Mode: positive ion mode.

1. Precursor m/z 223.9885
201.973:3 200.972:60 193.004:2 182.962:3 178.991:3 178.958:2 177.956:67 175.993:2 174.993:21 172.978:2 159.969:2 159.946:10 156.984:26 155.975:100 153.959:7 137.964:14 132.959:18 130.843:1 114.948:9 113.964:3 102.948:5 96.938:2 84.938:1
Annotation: Reads as inorganic or metal-containing ion. Estimated probability 0.80. RT = 8.1 min

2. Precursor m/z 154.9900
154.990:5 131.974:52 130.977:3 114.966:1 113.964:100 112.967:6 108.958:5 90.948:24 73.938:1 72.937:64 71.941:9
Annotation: Reads as inorganic or metal-containing ion. Estimated probability 0.80. RT = 8.4 min

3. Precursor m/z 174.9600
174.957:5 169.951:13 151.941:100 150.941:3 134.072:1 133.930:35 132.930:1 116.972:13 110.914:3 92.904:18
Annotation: Reads as inorganic or metal-containing ion. Estimated probability 0.80. RT = 8.2 min

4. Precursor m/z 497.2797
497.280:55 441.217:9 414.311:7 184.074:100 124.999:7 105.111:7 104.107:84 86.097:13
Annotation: Small ions: 104.107 C5H14NO+, 86.097 C5H12N+. RT = 8.3 min

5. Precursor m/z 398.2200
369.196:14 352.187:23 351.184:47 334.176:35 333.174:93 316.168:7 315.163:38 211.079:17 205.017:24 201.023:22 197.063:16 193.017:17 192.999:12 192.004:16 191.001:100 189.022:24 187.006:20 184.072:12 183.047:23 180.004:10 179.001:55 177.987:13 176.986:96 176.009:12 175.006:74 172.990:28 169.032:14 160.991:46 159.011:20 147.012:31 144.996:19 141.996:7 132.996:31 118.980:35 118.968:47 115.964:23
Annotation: Formula candidates: C17H36NO7S+ 0.10. RT = 8.2 min

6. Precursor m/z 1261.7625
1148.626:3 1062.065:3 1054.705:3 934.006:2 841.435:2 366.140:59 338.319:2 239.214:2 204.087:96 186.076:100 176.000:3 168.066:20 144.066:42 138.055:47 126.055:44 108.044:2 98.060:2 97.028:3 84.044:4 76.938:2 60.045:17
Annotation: Ion formula probably C60H113N2O25+. Another ion of the same compound would help confirm this. Estimated probability 0.54. RT = 8.4 min

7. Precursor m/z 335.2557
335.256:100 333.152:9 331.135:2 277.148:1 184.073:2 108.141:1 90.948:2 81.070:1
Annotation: Ion formula C19H36NaO3+; adduct and structure open. Another ion of the same compound would help confirm this. RT = 8.1 min

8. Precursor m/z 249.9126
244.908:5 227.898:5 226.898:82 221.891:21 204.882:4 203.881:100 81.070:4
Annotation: Reads as inorganic or metal-containing ion. Estimated probability 0.80. RT = 8.3 min

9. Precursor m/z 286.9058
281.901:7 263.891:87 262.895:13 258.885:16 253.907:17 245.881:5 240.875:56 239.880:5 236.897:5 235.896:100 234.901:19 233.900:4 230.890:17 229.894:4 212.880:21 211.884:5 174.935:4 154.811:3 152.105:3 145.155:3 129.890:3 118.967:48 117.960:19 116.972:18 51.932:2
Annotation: Reads as inorganic or metal-containing ion. Estimated probability 0.80. RT = 8.4 min

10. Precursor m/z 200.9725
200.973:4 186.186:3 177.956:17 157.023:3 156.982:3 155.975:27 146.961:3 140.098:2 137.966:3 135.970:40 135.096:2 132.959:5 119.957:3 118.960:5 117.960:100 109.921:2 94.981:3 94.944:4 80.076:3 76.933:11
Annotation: Reads as inorganic or metal-containing ion. Estimated probability 0.80. RT = 8.1 min

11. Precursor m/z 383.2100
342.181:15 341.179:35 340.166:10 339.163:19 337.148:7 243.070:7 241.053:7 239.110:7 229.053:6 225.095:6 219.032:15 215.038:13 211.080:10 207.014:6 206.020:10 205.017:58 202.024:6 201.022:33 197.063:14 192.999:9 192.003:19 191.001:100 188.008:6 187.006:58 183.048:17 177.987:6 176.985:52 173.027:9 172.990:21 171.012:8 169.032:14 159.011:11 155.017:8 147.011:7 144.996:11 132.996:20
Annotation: Formula candidates: C17H35O7S+ 0.61. If right, neutral C17H34O7S, [M+H]+. RT = 8.3 min

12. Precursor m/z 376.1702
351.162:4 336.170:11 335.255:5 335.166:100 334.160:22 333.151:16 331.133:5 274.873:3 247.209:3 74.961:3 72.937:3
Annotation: Neutral losses: C2H2O to 334.160. Formula candidates: C27H22NO+ 0.42. RT = 8.1 min

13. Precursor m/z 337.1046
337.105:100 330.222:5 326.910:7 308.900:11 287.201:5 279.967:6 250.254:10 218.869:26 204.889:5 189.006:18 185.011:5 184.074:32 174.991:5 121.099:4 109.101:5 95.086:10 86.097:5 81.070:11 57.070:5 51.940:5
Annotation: Small ions: 109.101 C8H13+, 95.086 C7H11+, 81.070 C6H9+. RT = 8.2 min

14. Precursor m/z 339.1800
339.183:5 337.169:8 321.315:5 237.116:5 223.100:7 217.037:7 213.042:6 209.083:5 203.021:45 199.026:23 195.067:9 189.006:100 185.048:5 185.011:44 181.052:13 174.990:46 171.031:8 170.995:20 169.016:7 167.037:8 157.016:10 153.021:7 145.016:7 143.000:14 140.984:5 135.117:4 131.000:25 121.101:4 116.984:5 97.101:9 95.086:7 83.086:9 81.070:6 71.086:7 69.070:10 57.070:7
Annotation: Reads as metal adduct ion. Estimated probability 0.66. RT = 8.3 min

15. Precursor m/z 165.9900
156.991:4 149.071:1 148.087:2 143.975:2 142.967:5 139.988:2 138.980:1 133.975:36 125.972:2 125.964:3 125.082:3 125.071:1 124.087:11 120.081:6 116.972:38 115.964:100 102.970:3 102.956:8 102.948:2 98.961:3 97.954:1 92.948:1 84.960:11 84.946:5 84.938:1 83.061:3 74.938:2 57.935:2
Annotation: Reads as inorganic or metal-containing ion. Estimated probability 0.80. RT = 8.1 min

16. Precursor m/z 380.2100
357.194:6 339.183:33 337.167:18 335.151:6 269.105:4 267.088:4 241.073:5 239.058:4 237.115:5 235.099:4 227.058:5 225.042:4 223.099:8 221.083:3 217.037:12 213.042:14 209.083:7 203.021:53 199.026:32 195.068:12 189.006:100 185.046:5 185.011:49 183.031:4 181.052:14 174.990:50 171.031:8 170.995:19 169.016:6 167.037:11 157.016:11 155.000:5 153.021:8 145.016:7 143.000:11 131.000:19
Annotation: Reads as metal adduct ion. Estimated probability 0.87. RT = 8.3 min

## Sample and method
Species: Mus musculus
MS platform: Q Exactive
Study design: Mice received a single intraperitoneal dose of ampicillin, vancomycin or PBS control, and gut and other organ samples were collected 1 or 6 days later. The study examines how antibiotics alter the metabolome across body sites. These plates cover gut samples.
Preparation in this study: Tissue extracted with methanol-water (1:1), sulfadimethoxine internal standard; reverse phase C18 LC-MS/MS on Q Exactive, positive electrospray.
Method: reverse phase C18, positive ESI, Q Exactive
Material: ileum
Extract: methanol-water (1:1)
Project: ABX 3D Mouse Plates 1-16
Keywords: 3DMouse
